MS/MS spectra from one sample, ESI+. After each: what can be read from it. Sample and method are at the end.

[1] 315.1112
69.034 32 C4H5O+
85.029 79 C4H5O2+
97.029 30 C5H5O2+
127.039 31 C6H7O3+ (loss of C5H16O5S)
143.019 100 C2H7O7+ (loss of C9H16OS)
153.018 53 C7H5O4+ (loss of C4H18O4S)
161.030 67
203.040 49
245.051 36
287.098 34
Assignment: Tentative composition C11H23O8S+. Collision energy 27.5.

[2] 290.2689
57.071 6 C4H9+
58.066 1
69.968 1
70.066 14 C4H8N+
71.086 2 C5H11+
88.076 21 C4H10NO+
102.092 12 C5H12NO+ (loss of C11H24O2)
228.232 41 C14H30NO+ (loss of C2H6O2)
272.259 3 C16H34NO2+ (loss of H2O)
290.269 100 C16H36NO3+ precursor
Assignment: [M+H]+ of C16H35NO3; a weak lead is 2-[decyl-[2-(2-hydroxyethoxy)ethyl]amino]ethanol, CCCCCCCCCCN(CCO)CCOCCO or something close to it. Class: Organonitrogen compounds. Collision energy 27.5.
Possible structures for C16H35NO3 [M+H]+ (probability): 2-[decyl-[2-(2-hydroxyethoxy)ethyl]amino]ethanol, CCCCCCCCCCN(CCO)CCOCCO, p=69% | something else, p=31%

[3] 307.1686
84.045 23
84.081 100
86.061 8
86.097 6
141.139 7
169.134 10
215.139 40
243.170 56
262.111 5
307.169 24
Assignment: Ranked ion formulas (unconfirmed): C13H27N2O4S+, score 0.79. The first would be C13H26N2O4S as [M+H]+. Under C13H27N2O4S+: fragments: 262.111 C11H20NO4S+, 243.170 C12H23N2O3+, 215.139 C10H19N2O3+, 169.134 C9H17N2O+, 141.139 C8H17N2+, 86.097 C5H12N+, 86.061 C4H8NO+, 84.081 C5H10N+, 84.045 C4H6NO+. Collision energy 27.5.

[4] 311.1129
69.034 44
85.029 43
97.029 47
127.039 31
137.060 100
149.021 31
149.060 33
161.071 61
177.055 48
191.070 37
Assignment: Mass differences fit C6H10O5 to 149.060. Fragments with one fitting formula: 127.039 C6H7O3+, 97.029 C5H5O2+, 85.029 C4H5O2+. Collision energy 27.5.

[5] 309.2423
67.055 43 C5H7+
71.086 46 C5H11+
79.055 41 C6H7+
81.071 48 C6H9+
93.070 55 C7H9+
95.086 36 C7H11+
99.081 45 C6H11O+
135.117 34 C10H15+ (loss of C9H18O3)
179.143 100 C12H19O+ (loss of C7H14O2)
277.216 67 C18H29O2+ (loss of CH4O)
Assignment: A weak lead: FA 18:3;O methyl ester, C19H32O3, [M+H]+. Collision energy 27.5.

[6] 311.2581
55.055 41 C4H7+
57.034 16 C3H5O+
57.071 20 C4H9+
69.071 46 C5H9+
71.086 11 C5H11+
81.071 12 C6H9+
83.086 41 C6H11+
95.086 11 C7H11+
97.102 26 C7H13+
311.258 100 C19H35O3+ precursor
Assignment: A weak lead: MG 16:1, C19H36O4, [M+H-H2O]+. Collision energy 27.5.

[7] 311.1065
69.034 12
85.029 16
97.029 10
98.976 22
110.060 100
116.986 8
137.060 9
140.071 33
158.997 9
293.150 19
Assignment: Fragments with one fitting formula: 140.071 C7H10NO2+, 110.060 C6H8NO+, 97.029 C5H5O2+, 85.029 C4H5O2+. Collision energy 27.5.

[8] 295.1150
69.034 1
85.029 5 C4H5O2+
94.041 3
97.029 1
123.067 2
127.039 1
145.050 1
150.078 100 C6H8N5+ (loss of C5H7NO4)
295.115 5 C11H15N6O4+ precursor
Assignment: Likely formula C11H14N6O4 ([M+H]+, ion C11H15N6O4+). Class: Purine nucleosides. Collision energy 27.5.
Possible structures for C11H14N6O4 [M+H]+ (probability): CNc1ncnc2c1ncn2C1OC(C(N)=O)C(O)C1O, p=27% | CNc1ncnc2c1ncn2C1OC(CN=O)C(O)C1O (in silico), p=3% | something else, p=70%

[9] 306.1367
55.030 5 C2H3N2+
73.066 10 C4H9O+
86.036 54
98.035 100 C3H4N3O+
125.015 28 C7H6Cl+ (loss of C9H15N3O)
126.066 8 C5H8N3O+ (loss of C11H13Cl)
137.060 7
139.031 5 C8H8Cl+ (loss of C8H13N3O)
165.047 11 C10H10Cl+ (loss of C6H11N3O)
306.137 52 C16H21ClN3O+ precursor
Assignment: Likely formula C16H20ClN3O ([M+H]+, ion C16H21ClN3O+). Collision energy 27.5.

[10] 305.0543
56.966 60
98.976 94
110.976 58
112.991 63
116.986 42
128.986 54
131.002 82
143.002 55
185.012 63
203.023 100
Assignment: Likely calcium adduct ion: CaC10H17O8+. Collision energy 27.5.

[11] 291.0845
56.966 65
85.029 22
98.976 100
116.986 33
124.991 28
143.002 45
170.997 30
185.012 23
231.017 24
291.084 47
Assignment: Likely calcium adduct ion: CaC7H20N2O6Na+. Collision energy 27.5.

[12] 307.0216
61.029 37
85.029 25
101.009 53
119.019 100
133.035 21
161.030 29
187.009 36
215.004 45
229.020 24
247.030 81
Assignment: Fragments with one fitting formula: 85.029 C4H5O2+. Collision energy 27.5.

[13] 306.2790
55.055 5 C4H7+
67.055 8 C5H7+
69.071 6 C5H9+
81.071 7 C6H9+
83.086 1 C6H11+
85.053 1
95.086 5 C7H11+
98.061 11 C5H8NO+
112.076 1 C6H10NO+ (loss of C14H26)
306.279 100 C20H36NO+ precursor
Assignment: Likely formula C20H35NO ([M+H]+, ion C20H36NO+). Collision energy 27.5.
Possible structures for C20H35NO [M+H]+ (probability): 2-[(8Z,11Z)-heptadeca-8,11-dienyl]-4,5-dihydro-1,3-oxazole, CCCCCC=CCC=CCCCCCCCC1=NCCO1, p=49% | something else, p=51%

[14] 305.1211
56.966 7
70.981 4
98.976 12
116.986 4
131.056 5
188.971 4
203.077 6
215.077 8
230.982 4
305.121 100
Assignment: Unknown. Collision energy 27.5.

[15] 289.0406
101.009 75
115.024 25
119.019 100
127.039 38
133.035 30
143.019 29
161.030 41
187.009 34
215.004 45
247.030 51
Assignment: Mass differences fit C2H2O to 247.030. Collision energy 27.5.

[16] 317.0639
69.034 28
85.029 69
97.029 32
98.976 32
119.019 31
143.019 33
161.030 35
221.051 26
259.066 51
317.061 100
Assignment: Fragments with one fitting formula: 97.029 C5H5O2+, 85.029 C4H5O2+. Collision energy 27.5.

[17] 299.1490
55.055 40 C4H7+
81.071 37 C6H9+
91.055 37 C7H7+
99.008 49 C4H3O3+
105.070 31 C8H9+ (loss of C7H14O6)
133.101 69 C10H13+ (loss of C5H10O6)
161.096 37 C11H13O+ (loss of C4H10O5)
179.107 31 C11H15O2+ (loss of C4H8O4)
225.112 43 C12H17O4+ (loss of C3H6O2)
299.149 100 C15H23O6+ precursor
Assignment: Likely formula C15H22O6 ([M+H]+, ion C15H23O6+). Collision energy 27.5.

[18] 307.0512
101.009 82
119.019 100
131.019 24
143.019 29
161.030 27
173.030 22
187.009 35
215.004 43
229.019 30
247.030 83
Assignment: Mass differences fit C2H4O2 to 247.030, C6H8O6 to 131.019. Collision energy 27.5.

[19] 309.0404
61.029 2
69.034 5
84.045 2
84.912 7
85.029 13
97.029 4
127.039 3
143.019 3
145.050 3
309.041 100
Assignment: Fragments with one fitting formula: 145.050 C6H9O4+, 127.039 C6H7O3+, 97.029 C5H5O2+, 85.029 C4H5O2+, 84.045 C4H6NO+, 69.034 C4H5O+, 61.029 C2H5O2+. Commonly read as 84.045 (glutamate or glutamine fragment), though other structures fit. Collision energy 27.5.

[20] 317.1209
69.034 2 C4H5O+
85.029 5 C4H5O2+
127.039 2 C6H7O3+ (loss of C6H15NaO5)
137.060 1 C8H9O2+ (loss of C4H13NaO6)
155.034 23 C7H7O4+ (loss of C5H15NaO4)
155.068 11 C6H12NaO3+ (loss of C6H10O5)
185.042 9 C6H10NaO5+ (loss of C6H12O3)
203.053 4 C6H12NaO6+ (loss of C6H10O2)
287.103 2
317.121 100 C12H22NaO8+ precursor
Assignment: Likely formula C12H22O8 ([M+Na]+, ion C12H22NaO8+). Collision energy 27.5.

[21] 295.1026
57.034 54 C3H5O+
69.034 64 C4H5O+
73.029 85 C3H5O2+
85.029 87 C4H5O2+
97.029 73 C5H5O2+ (loss of C6H14O7)
115.039 68 C5H7O3+ (loss of C6H12O6)
124.076 100
127.039 20 C6H7O3+ (loss of C5H12O6)
133.050 21 C5H9O4+ (loss of C6H10O5)
145.050 21 C6H9O4+ (loss of C5H10O5)
Assignment: The ion is C11H19O9+. Collision energy 27.5.
Possible structures for C11H20O10 [M+H-H2O]+ (probability): Vicianose, OC1COC(OCC2OC(O)C(O)C(O)C2O)C(O)C1O, p=15% | O=CC(O)C(O)C(O)COC1OC(CO)C(O)C(O)C1O, p=3% | something else, p=82%

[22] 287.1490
79.055 5 C6H7+
103.055 7 C8H7+ (loss of C6H16O6)
105.070 5 C8H9+ (loss of C6H14O6)
107.050 51 C7H7O+ (loss of C7H16O5)
135.081 16 C9H11O+ (loss of C5H12O5)
163.076 38
167.070 100 C9H11O3+ (loss of C5H12O3)
195.102 30 C11H15O3+ (loss of C3H8O3)
211.097 6 C11H15O4+ (loss of C3H8O2)
213.112 41 C11H17O4+ (loss of C3H6O2)
Assignment: [M+H]+ of C14H22O6; best candidate, uncertain: COc1cc(CCCO)cc(OC)c1OC(CO)CO. Class: Benzene and substituted derivatives. Collision energy 27.5.
Possible structures for C14H22O6 [M+H]+ (probability): COc1cc(CCCO)cc(OC)c1OC(CO)CO, p=67% | something else, p=33%

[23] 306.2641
57.071 6 C4H9+
70.066 18 C4H8N+
71.086 4 C5H11+
88.076 13 C4H10NO+
102.092 8 C5H12NO+
132.102 5 C6H14NO2+ (loss of C10H22O2)
146.118 5 C7H16NO2+ (loss of C9H20O2)
200.201 34 C12H26NO+ (loss of C4H10O3)
244.227 27 C14H30NO2+ (loss of C2H6O2)
306.264 100 C16H36NO4+ precursor
Assignment: [M+H]+ of C16H35NO4; best candidate, uncertain: 2-[2-[2-(2-hydroxyethoxy)ethyl-octylamino]ethoxy]ethanol, CCCCCCCCN(CCOCCO)CCOCCO. Collision energy 27.5.
Possible structures for C16H35NO4 [M+H]+ (probability): 2-[2-[2-(2-hydroxyethoxy)ethyl-octylamino]ethoxy]ethanol, CCCCCCCCN(CCOCCO)CCOCCO, p=59% | something else, p=41%

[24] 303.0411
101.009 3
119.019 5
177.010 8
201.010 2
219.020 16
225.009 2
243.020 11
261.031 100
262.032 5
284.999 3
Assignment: Mass differences fit C2H2O to 261.031, C2H4O2 to 243.020. Ranked ion formulas (unconfirmed): C12H12N2NaO4S+, score 0.31. Collision energy 27.5.

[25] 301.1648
55.019 35 C3H3O+
55.055 35 C4H7+
57.034 61 C3H5O+
67.055 31 C5H7+
79.055 30 C6H7+
116.047 44
129.055 100 C6H9O3+ (loss of C9H16O3)
157.086 48 C8H13O3+ (loss of C7H12O3)
286.047 58
301.165 80 C15H25O6+ precursor
Assignment: Likely formula C15H24O6 ([M+H]+, ion C15H25O6+). Collision energy 27.5.
Possible structures for C15H24O6 [M+H]+ (probability): bis(oxiran-2-ylmethyl) nonanedioate, O=C(CCCCCCCC(=O)OCC1CO1)OCC1CO1, p=49% | 2-[[2,3-bis(oxiran-2-ylmethoxy)cyclohexyl]oxymethyl]oxirane, C1CC(OCC2CO2)C(OCC2CO2)C(OCC2CO2)C1, p=5% | something else, p=46%

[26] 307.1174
81.071 80 C6H9+
95.086 56 C7H11+
131.049 75 C9H7O+ (loss of C7H12O5)
138.091 53
163.075 94 C10H11O2+ (loss of C6H8O4)
164.071 100
175.075 70 C11H11O2+ (loss of C5H8O4)
177.055 57 C10H9O3+ (loss of C6H10O3)
191.070 58 C11H11O3+ (loss of C5H8O3)
307.118 60 C16H19O6+ precursor
Assignment: The ion is C16H19O6+. Collision energy 27.5.

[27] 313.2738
57.034 15 C3H5O+
57.071 46 C4H9+
67.055 10 C5H7+
69.071 9 C5H9+
71.086 31 C5H11+
81.071 13 C6H9+
83.086 9 C6H11+
85.102 17 C6H13+
95.086 19 C7H11+
313.274 100 C19H37O3+ precursor
Assignment: Likely the lipid MG 16:0 (C19H38O4, [M+H-H2O]+). Collision energy 27.5.

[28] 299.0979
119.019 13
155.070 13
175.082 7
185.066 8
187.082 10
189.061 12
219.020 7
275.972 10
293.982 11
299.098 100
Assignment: No annotation. Collision energy 27.5.

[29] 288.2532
56.050 9 C3H6N+
57.071 9 C4H9+
71.086 4 C5H11+
74.061 23 C3H8NO+
88.076 55 C4H10NO+
102.055 4 C4H8NO2+ (loss of C12H26O)
120.066 5 C4H10NO3+ (loss of C12H24)
242.248 23 C15H32NO+ (loss of CH2O2)
270.243 3 C16H32NO2+ (loss of H2O)
288.253 100 C16H34NO3+ precursor
Assignment: Likely formula C16H33NO3 ([M+H]+, ion C16H34NO3+). Class: Carboxylic acids and derivatives. Collision energy 27.5.
Possible structures for C16H33NO3 [M+H]+ (probability): 2-[dodecyl(2-hydroxyethyl)amino]acetic acid, CCCCCCCCCCCCN(CCO)CC(=O)O, p=25% | something else, p=75%

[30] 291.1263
67.055 26 C5H7+
69.071 20 C5H9+
81.071 26 C6H9+
95.086 24 C7H11+ (loss of C6H12O5S)
109.102 93 C8H13+ (loss of C5H10O5S)
123.081 21 C8H11O+ (loss of C5H12O4S)
135.117 34 C10H15+ (loss of C3H8O5S)
139.039 25 C7H7O3+ (loss of C6H16O2S)
147.044 35 C9H7O2+ (loss of C4H16O3S)
193.159 100 C13H21O+ (loss of H2O4S)
Assignment: Likely formula C13H22O5S ([M+H]+, ion C13H23O5S+). Collision energy 27.5.
Possible structures for C13H22O5S [M+H]+ (probability): CC1=CC(=O)CC(C)(C)C1CCC(C)OS(=O)(=O)O (in silico), p=15% | something else, p=85%

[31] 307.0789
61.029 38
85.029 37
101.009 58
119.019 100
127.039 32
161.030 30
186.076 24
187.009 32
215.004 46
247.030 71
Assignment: Fragments with one fitting formula: 127.039 C6H7O3+, 85.029 C4H5O2+. Collision energy 27.5.

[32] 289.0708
67.019 6 C4H3O+
117.034 7 C8H5O+ (loss of C7H8O5)
123.044 5 C7H7O2+ (loss of C8H6O4)
135.044 12 C8H7O2+ (loss of C7H6O4)
139.039 7 C7H7O3+ (loss of C8H6O3)
145.029 9 C9H5O2+ (loss of C6H8O4)
153.018 100 C7H5O4+ (loss of C8H8O2)
163.039 48 C9H7O3+ (loss of C6H6O3)
171.029 12 C7H7O5+ (loss of C8H6O)
289.071 74 C15H13O6+ precursor
Assignment: Likely Eriodictyol, O=C1CC(c2ccc(O)c(O)c2)Oc2cc(O)cc(O)c21 or a close isomer (C15H12O6, [M+H]+). Class: Linear 1,3-diarylpropanoids. Collision energy 27.5.
Possible structures for C15H12O6 [M+H]+ (probability): Eriodictyol, O=C1CC(c2ccc(O)c(O)c2)Oc2cc(O)cc(O)c21, p=46% | 2',3,4,4',6'-pentahydroxychalcone, O=C(C=Cc1ccc(O)c(O)c1)c1c(O)cc(O)cc1O, p=22% | something else, p=32%

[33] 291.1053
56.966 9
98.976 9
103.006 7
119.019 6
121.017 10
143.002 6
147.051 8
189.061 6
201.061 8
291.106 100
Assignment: Unknown. Collision energy 27.5.

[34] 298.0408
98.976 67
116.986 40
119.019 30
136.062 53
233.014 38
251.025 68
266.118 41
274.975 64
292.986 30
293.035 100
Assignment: Fragments with one fitting formula: 136.062 C5H6N5+. Commonly read as 136.062 (protonated adenine), though other structures fit. Collision energy 27.5.

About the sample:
Study organism: Camellia sinensis
MS platform: Q Exactive
Project: Reference metabolome of Camellia sinensis, several tissues, redundant spectra removed
